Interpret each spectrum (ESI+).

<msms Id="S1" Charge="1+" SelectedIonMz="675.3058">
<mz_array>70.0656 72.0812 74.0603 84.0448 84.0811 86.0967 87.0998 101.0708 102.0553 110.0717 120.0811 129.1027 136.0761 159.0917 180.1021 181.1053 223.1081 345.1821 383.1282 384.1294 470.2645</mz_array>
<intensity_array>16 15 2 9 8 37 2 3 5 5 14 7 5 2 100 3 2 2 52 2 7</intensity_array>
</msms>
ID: Formula candidates: C37H47N4O4S2+ (100% of fragment height). By mass alone: 129.1027 C6H13N2O+, 120.0811 C8H10N+, 110.0717 C5H8N3+, 102.0553 C4H8NO2+, 86.0967 C5H12N+, 84.0811 C5H10N+, 84.0448 C4H6NO+, 72.0812 C4H10N+, 70.0656 C4H8N+. Elutes at 239 s.

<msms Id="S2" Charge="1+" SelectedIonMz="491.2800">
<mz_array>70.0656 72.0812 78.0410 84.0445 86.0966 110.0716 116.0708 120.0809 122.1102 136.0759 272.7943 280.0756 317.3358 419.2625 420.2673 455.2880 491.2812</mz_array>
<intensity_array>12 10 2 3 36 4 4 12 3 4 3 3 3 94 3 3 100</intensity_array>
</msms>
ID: By mass alone: 120.0809 C8H10N+, 86.0966 C5H12N+, 72.0812 C4H10N+, 70.0656 C4H8N+. Elutes at 242 s.

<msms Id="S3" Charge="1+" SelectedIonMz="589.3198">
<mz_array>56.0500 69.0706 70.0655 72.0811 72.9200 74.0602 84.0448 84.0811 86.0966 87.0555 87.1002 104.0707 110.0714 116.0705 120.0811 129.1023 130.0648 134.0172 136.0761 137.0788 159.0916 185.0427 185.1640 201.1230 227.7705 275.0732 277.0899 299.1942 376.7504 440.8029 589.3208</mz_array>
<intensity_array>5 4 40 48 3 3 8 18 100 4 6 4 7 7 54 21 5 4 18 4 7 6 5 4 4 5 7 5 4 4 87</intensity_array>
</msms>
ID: Formula candidates: C25H45N6O10+ (91% of fragment height). Top candidate: [M+H]+ of C25H44N6O10. If C25H45N6O10+: main product ions: 277.0899 C7H13N6O6+, 159.0916 C10H11N2+, 136.0761 C8H10NO+, 130.0648 C9H8N+, 129.1023 C6H13N2O+, 120.0811 C8H10N+, 116.0705 C5H10NO2+, 110.0714 C5H8N3+, 86.0966 C5H12N+, 84.0811 C5H10N+, 84.0448 C4H6NO+, 72.0811 C4H10N+, 70.0655 C4H8N+, 56.0500 C3H6N+. Elutes at 240 s.

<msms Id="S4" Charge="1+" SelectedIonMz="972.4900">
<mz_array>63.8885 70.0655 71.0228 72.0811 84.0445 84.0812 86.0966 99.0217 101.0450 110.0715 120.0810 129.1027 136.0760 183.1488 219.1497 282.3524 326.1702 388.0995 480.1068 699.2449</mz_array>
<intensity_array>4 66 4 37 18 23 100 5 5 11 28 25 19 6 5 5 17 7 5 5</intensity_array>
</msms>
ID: Likely formula C50H66N8O12 ([M+H]+, ion C50H67N8O12+). What was isolated is the M+1 isotope of that ion. Elutes at 235 s.

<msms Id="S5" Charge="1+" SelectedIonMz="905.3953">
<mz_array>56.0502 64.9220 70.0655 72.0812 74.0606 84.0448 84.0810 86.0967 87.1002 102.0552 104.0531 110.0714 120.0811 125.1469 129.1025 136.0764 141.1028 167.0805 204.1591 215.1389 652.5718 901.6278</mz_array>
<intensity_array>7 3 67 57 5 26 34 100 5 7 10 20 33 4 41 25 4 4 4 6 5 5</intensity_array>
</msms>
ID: By mass alone: 136.0764 C8H10NO+, 129.1025 C6H13N2O+, 120.0811 C8H10N+, 110.0714 C5H8N3+, 102.0552 C4H8NO2+, 86.0967 C5H12N+, 84.0810 C5H10N+, 84.0448 C4H6NO+, 72.0812 C4H10N+, 70.0655 C4H8N+. Elutes at 236 s.

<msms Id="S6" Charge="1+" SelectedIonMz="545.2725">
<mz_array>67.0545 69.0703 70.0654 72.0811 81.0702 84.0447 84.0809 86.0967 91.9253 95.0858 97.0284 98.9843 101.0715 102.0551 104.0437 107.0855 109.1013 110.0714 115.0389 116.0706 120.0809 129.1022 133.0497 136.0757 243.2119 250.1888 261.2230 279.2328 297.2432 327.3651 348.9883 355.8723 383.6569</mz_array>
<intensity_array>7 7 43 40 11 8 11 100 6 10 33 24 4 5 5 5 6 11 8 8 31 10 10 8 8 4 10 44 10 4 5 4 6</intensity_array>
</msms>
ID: By mass alone: 136.0757 C8H10NO+, 133.0497 C5H9O4+, 129.1022 C6H13N2O+, 120.0809 C8H10N+, 116.0706 C5H10NO2+, 115.0389 C5H7O3+, 110.0714 C5H8N3+, 109.1013 C8H13+, 107.0855 C8H11+, 102.0551 C4H8NO2+, 97.0284 C5H5O2+, 95.0858 C7H11+, 86.0967 C5H12N+, 84.0809 C5H10N+, 84.0447 C4H6NO+, 81.0702 C6H9+, 72.0811 C4H10N+, 70.0654 C4H8N+, 69.0703 C5H9+, 67.0545 C5H7+. Elutes at 236 s.

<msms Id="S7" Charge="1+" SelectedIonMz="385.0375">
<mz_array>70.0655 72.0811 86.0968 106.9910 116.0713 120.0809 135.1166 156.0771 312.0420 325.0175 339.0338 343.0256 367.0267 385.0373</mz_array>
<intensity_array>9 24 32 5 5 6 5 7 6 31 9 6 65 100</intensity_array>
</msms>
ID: Formula candidates: C11H17N2O9S2+ (77% of fragment height). Losses from the precursor: H2O to 367.0267, C2H4O2 to 325.0175. By mass alone: 156.0771 C6H10N3O2+, 135.1166 C10H15+, 120.0809 C8H10N+, 116.0713 C5H10NO2+, 86.0968 C5H12N+, 72.0811 C4H10N+, 70.0655 C4H8N+. Elutes at 233 s.

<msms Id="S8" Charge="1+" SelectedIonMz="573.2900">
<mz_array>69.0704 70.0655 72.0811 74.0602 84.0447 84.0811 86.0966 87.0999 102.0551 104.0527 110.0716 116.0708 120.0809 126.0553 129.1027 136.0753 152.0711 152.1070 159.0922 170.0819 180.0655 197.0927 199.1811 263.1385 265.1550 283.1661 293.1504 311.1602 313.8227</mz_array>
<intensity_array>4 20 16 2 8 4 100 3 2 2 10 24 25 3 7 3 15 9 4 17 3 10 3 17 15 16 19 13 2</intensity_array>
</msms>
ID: Formula candidates: C27H42N4NaO8+ (100% of fragment height). By mass alone: 170.0819 C8H12NO3+, 152.1070 C9H14NO+, 152.0711 C8H10NO2+, 129.1027 C6H13N2O+, 120.0809 C8H10N+, 116.0708 C5H10NO2+, 110.0716 C5H8N3+, 86.0966 C5H12N+, 84.0447 C4H6NO+, 72.0811 C4H10N+, 70.0655 C4H8N+. Elutes at 238 s.

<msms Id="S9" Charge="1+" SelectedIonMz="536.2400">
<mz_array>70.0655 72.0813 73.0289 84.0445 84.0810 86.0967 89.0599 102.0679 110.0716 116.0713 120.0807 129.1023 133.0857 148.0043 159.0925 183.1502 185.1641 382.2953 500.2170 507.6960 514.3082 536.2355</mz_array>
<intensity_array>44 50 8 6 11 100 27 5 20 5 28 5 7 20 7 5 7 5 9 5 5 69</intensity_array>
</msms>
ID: By mass alone: 159.0925 C10H11N2+, 133.0857 C6H13O3+, 120.0807 C8H10N+, 116.0713 C5H10NO2+, 110.0716 C5H8N3+, 89.0599 C4H9O2+, 86.0967 C5H12N+, 84.0810 C5H10N+, 84.0445 C4H6NO+, 73.0289 C3H5O2+, 72.0813 C4H10N+, 70.0655 C4H8N+. Elutes at 237 s.

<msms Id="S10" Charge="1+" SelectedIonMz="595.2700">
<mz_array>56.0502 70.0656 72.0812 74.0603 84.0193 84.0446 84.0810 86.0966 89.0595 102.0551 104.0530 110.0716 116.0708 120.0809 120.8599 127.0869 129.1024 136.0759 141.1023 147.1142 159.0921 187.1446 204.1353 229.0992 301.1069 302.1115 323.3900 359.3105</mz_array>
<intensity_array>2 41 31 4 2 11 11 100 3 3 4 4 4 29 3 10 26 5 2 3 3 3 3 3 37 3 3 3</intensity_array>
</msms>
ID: By mass alone: 136.0759 C8H10NO+, 129.1024 C6H13N2O+, 127.0869 C6H11N2O+, 120.0809 C8H10N+, 86.0966 C5H12N+, 84.0810 C5H10N+, 84.0446 C4H6NO+, 72.0812 C4H10N+, 70.0656 C4H8N+. Elutes at 241 s.

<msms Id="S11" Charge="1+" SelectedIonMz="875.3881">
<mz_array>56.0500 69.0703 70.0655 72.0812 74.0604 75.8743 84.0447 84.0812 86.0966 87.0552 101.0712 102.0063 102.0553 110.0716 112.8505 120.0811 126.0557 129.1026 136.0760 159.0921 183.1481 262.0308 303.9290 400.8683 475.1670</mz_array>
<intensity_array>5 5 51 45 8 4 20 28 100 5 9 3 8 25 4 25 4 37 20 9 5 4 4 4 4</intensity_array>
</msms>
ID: By mass alone: 159.0921 C10H11N2+, 136.0760 C8H10NO+, 129.1026 C6H13N2O+, 120.0811 C8H10N+, 110.0716 C5H8N3+, 102.0553 C4H8NO2+, 101.0712 C4H9N2O+, 87.0552 C3H7N2O+, 86.0966 C5H12N+, 84.0812 C5H10N+, 84.0447 C4H6NO+, 74.0604 C3H8NO+, 72.0812 C4H10N+, 70.0655 C4H8N+, 56.0500 C3H6N+. Elutes at 234 s.

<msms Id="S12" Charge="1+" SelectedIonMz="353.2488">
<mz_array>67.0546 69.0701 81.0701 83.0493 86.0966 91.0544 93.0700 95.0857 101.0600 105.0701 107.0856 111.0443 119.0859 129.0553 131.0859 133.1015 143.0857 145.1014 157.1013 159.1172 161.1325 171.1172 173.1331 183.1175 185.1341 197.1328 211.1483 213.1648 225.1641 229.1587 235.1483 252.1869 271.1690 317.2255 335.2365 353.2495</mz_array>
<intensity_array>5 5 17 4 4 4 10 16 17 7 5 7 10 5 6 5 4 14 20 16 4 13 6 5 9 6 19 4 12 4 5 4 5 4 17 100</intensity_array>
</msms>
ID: By mass alone: 173.1331 C13H17+, 171.1172 C13H15+, 161.1325 C12H17+, 159.1172 C12H15+, 157.1013 C12H13+, 145.1014 C11H13+, 143.0857 C11H11+, 133.1015 C10H13+, 131.0859 C10H11+, 129.0553 C6H9O3+, 119.0859 C9H11+, 111.0443 C6H7O2+, 107.0856 C8H11+, 105.0701 C8H9+, 101.0600 C5H9O2+, 95.0857 C7H11+, 93.0700 C7H9+, 91.0544 C7H7+, 86.0966 C5H12N+, 83.0493 C5H7O+, 81.0701 C6H9+, 69.0701 C5H9+, 67.0546 C5H7+. Elutes at 237 s.

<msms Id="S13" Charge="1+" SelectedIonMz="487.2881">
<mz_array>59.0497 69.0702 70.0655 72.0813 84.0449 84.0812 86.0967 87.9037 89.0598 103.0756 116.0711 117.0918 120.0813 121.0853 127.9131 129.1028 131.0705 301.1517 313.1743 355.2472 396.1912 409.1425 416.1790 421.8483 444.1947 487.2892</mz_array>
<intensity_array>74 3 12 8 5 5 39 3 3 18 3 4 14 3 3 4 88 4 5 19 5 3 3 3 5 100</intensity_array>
<annotation>"C3H7O+" "" "C4H8N+" "C4H10N+" "C4H6NO+" "C5H10N+" "C5H12N+" "" "" "C5H11O2+" "" "C6H13O2+" "C8H10N+" "" "" "C6H13N2O+" "C6H11O3+" "C12H21N4O5+" "" "C18H33N3O4+•" "" "" "" "" "" "C21H39N6O7+ (precursor)"</annotation>
</msms>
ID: Ion formula probably C21H39N6O7+. This ion alone may not settle the call. Elutes at 241 s.

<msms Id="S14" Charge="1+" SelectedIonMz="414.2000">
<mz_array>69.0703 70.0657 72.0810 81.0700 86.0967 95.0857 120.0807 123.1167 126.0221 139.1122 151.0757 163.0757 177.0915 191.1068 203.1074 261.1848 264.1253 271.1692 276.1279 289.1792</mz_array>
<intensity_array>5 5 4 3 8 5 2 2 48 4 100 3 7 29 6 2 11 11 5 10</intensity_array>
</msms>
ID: By mass alone: 151.0757 C9H11O2+, 95.0857 C7H11+, 86.0967 C5H12N+, 70.0657 C4H8N+. Elutes at 240 s.

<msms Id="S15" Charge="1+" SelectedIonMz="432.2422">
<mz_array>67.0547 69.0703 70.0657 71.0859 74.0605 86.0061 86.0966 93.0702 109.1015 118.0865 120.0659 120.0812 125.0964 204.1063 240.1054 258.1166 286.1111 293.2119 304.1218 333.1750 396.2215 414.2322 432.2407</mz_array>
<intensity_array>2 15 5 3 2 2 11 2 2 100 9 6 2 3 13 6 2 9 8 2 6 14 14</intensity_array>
<annotation>"" "C5H9+" "C4H8N+" "" "" "" "C5H12N+" "" "" "C5H12NO2+" "C4H10NO3+" "C8H10N+" "" "" "C12H18NO2S+" "C12H20NO3S+" "" "C18H29O3+" "C13H22NO5S+" "" "C21H34NO4S+" "C21H36NO5S+" "C21H38NO6S+ (precursor)"</annotation>
</msms>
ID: Ion formula probably C21H38NO6S+. A better scan would help confirm this. Elutes at 238 s.

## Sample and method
Organism: Mus musculus
MS platform: Q Exactive
Preparation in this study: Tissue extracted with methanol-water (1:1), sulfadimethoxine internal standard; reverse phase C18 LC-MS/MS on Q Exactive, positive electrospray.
Extract: methanol-water (1:1)
Material: caecum
Method: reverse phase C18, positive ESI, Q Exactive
Project: ABX 3D Mouse Plates 1-16
Repository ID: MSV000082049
